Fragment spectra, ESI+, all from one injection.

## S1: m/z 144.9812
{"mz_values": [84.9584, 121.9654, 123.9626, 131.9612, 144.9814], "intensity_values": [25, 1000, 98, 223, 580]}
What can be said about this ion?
Reads as inorganic or metal-containing ion. RT = 1.1 min

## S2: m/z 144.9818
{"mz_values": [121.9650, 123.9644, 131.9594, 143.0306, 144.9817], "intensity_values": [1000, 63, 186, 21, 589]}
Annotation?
Reads as inorganic or metal-containing ion. RT = 1.1 min

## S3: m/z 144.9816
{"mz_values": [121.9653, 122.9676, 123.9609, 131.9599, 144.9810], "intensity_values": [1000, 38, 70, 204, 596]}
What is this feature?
Reads as inorganic or metal-containing ion. RT = 1.2 min

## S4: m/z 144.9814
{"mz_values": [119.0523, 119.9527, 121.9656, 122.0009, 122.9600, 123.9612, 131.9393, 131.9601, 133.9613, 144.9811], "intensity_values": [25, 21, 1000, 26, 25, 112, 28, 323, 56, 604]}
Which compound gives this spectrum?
Reads as inorganic or metal-containing ion. RT = 1.2 min

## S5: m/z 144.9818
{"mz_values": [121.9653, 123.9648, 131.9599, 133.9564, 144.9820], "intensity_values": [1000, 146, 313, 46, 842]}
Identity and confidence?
Reads as inorganic or metal-containing ion. RT = 1.2 min

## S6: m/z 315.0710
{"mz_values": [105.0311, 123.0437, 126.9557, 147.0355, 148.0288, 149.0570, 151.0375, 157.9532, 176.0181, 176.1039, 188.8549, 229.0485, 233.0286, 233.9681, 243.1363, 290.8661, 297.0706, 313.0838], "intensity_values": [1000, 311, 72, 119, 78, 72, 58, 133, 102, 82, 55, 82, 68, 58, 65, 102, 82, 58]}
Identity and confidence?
Tentative composition C13H15O9+. This ion alone may not settle the call. Some main peaks are unassigned, so the spectrum may be mixed. RT = 1.2 min

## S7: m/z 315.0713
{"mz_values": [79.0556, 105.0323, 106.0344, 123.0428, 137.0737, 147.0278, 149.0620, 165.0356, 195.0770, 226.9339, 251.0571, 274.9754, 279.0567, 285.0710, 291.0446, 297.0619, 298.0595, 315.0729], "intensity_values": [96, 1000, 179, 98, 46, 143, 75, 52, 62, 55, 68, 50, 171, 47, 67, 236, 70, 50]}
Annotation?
Tentative composition C14H11N4O5+. This scan alone may not settle the call. RT = 1.2 min.
Peak formulas, by exact mass: m/z 105.0323 C7H5O+; m/z 123.0428 C7H7O2+; m/z 251.0571 C13H7N4O2+ loss of CH2O2 + H2O; m/z 297.0619 C14H9N4O4+ loss of H2O; m/z 315.0729 C14H11N4O5+ (precursor)

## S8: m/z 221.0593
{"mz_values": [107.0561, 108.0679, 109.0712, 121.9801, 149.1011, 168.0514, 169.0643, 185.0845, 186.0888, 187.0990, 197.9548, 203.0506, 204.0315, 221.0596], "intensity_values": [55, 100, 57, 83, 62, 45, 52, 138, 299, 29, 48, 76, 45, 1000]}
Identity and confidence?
C10H10ClN4+; most likely C10H9ClN4 as [M+H]+. No structure assigned. RT = 1.3 min.
Peak formulas, by exact mass: m/z 204.0315 C10H7ClN3+ loss of NH3; m/z 221.0596 C10H10ClN4+ (precursor)

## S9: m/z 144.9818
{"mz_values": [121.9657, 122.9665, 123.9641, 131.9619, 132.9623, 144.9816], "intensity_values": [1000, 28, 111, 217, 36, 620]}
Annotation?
Reads as inorganic or metal-containing ion. RT = 1.3 min

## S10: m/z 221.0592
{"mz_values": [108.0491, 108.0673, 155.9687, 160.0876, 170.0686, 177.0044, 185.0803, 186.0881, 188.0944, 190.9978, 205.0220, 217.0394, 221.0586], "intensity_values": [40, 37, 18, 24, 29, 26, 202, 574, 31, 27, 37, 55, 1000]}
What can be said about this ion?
C10H10ClN4+; most likely C10H9ClN4 as [M+H]+. No structure assigned. This scan alone may not settle the call. RT = 1.3 min.
Peak formulas, by exact mass: m/z 160.0876 C9H10N3+ loss of CClN; m/z 185.0803 C10H9N4+ loss of HCl; m/z 221.0586 C10H10ClN4+ (precursor)
Chance of each structure for C10H9ClN4 [M+H]+: 4-N-(6-chloropyridazin-3-yl)benzene-1,4-diamine, Nc1ccc(Nc2ccc(Cl)nn2)cc1 (0.26); 4-N-(5-chloropyrimidin-2-yl)benzene-1,4-diamine, Nc1ccc(Nc2ncc(Cl)cn2)cc1 (0.04); Nc1ccc(Nc2nccc(Cl)n2)cc1 (in silico) (0.03); other (0.67)

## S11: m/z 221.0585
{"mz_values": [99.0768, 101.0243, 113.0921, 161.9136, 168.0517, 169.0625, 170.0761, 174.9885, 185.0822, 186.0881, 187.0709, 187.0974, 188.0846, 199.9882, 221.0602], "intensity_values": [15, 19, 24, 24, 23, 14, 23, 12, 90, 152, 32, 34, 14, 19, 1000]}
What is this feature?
Tentative composition C10H10ClN4+. RT = 1.3 min.
Peak formulas, by exact mass: m/z 185.0822 C10H9N4+ loss of HCl; m/z 221.0602 C10H10ClN4+ (precursor)

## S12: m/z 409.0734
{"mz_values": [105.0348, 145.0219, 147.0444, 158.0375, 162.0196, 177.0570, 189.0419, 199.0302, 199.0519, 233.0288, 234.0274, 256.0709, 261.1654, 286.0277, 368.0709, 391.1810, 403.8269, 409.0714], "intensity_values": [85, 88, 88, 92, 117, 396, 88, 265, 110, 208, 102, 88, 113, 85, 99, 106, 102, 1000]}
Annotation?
Tentative composition C16H18NaO11+. This scan alone may not settle the call. RT = 1.3 min

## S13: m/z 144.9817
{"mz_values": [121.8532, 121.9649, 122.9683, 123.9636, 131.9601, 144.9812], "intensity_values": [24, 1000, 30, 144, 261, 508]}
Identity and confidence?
Reads as inorganic or metal-containing ion. RT = 1.3 min

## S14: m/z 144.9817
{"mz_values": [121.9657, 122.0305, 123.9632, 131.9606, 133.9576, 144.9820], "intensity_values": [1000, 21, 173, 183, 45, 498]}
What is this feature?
Reads as inorganic or metal-containing ion. RT = 1.4 min

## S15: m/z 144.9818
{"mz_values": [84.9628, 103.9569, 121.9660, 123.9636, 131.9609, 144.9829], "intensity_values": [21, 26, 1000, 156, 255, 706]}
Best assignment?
Reads as inorganic or metal-containing ion. RT = 1.4 min

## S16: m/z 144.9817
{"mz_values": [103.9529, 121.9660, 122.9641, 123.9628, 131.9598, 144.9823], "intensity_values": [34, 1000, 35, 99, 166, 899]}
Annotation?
Reads as inorganic or metal-containing ion. RT = 1.4 min

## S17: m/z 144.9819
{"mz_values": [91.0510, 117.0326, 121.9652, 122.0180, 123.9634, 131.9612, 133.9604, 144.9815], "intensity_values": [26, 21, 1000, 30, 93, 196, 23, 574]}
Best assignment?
Reads as inorganic or metal-containing ion. RT = 1.4 min

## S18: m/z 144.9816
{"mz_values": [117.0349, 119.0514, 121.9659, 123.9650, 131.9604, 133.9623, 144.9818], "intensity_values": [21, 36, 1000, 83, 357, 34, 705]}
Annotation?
Reads as inorganic or metal-containing ion. RT = 1.5 min

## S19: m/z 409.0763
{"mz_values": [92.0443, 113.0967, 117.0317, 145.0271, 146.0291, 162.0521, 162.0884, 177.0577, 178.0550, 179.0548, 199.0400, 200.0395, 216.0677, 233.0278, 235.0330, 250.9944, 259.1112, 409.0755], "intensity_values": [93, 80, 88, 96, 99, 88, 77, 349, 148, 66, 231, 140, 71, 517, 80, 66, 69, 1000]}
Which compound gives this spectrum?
Composition C16H18NaO11+; not identified further. This scan alone may not settle the call. RT = 1.5 min

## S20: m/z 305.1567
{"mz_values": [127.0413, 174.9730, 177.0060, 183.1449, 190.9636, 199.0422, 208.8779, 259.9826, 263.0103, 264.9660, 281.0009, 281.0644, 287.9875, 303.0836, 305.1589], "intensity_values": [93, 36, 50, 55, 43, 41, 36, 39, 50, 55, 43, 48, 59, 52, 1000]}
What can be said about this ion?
Composition C12H26NaO7+; not identified further. This ion alone may not settle the call. RT = 1.5 min

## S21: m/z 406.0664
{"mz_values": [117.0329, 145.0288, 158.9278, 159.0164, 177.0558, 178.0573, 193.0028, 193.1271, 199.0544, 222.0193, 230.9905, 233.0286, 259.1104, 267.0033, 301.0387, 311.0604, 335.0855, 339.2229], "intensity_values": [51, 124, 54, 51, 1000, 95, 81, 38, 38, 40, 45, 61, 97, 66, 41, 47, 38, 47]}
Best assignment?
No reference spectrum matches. No formula scored well. RT = 1.5 min

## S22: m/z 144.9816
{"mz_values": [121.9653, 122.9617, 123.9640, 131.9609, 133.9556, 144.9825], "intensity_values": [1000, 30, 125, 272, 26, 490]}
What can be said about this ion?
Reads as inorganic or metal-containing ion. RT = 1.5 min

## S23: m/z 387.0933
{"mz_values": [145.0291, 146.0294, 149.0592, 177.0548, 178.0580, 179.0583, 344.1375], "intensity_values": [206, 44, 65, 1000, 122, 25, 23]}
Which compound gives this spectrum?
[M+H]+ of C16H18O11; best candidate, uncertain: O-Feruloylgalactaric acid, COc1cc(C=CC(=O)OC(C(=O)O)C(O)C(O)C(O)C(=O)O)ccc1O. RT = 1.5 min.
Peak formulas, by exact mass: m/z 145.0291 C9H5O2+; m/z 149.0592 C9H9O2+; m/z 177.0548 C10H9O3+
Chance of each structure for C16H18O11 [M+H]+: O-Feruloylgalactaric acid, COc1cc(C=CC(=O)OC(C(=O)O)C(O)C(O)C(O)C(=O)O)ccc1O (0.50); other (0.50)

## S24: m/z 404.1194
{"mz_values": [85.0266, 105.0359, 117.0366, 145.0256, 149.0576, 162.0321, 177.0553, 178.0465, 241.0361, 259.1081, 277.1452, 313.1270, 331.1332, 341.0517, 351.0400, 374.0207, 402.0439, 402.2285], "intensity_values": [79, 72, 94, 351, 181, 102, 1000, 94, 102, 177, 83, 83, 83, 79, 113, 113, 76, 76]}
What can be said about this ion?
Likely O-Feruloylgalactaric acid, COc1cc(C=CC(=O)OC(C(=O)O)C(O)C(O)C(O)C(=O)O)ccc1O (C16H18O11, [M+NH4]+). This ion alone may not settle the call. RT = 1.5 min.
Peak formulas, by exact mass: m/z 177.0553 C10H9O3+ feruloyl acylium; m/z 313.1270 C15H21O7+ loss of CHNO4; m/z 341.0517 C14H13O10+ loss of C2H9NO

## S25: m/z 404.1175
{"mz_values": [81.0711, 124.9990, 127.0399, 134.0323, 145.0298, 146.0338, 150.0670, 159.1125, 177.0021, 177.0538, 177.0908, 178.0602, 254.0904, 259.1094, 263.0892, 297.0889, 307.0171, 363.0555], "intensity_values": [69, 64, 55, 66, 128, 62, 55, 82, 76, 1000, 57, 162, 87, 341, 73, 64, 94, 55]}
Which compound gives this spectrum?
Tentative composition C16H22NO11+. This ion alone may not settle the call. RT = 1.6 min.
Peak formulas, by exact mass: m/z 127.0399 C6H7O3+; m/z 177.0021 C5H5O7+; m/z 177.0538 C10H9O3+; m/z 177.0908 C11H13O2+; m/z 263.0892 C14H15O5+

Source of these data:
Source: Citrus sinensis
Acquired on: maXis 4G
Extract: ethanol
Material: leaf
Strain: Valencia orange
Data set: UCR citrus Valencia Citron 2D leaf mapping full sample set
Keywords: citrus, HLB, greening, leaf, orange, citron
